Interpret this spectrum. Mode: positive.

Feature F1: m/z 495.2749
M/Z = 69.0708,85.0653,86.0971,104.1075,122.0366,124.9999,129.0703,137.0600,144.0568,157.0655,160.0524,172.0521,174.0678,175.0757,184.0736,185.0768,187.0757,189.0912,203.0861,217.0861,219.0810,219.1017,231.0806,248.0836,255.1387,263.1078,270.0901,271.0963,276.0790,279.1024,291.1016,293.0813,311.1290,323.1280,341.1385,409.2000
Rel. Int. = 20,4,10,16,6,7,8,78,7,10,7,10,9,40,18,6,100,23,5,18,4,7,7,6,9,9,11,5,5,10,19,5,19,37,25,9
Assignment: Small ions: 129.0703 C10H9+, 104.1075 C5H14NO+, 86.0971 C5H12N+. Often a marker: 104.1075 (choline); isomers are possible. CE 27.5.

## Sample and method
Organism listed for the study: Zanthoxylum armatum
Acquired on: Q Exactive
Title: Reference metabolome of Zanthoxylum armatum, several tissues, redundant spectra removed
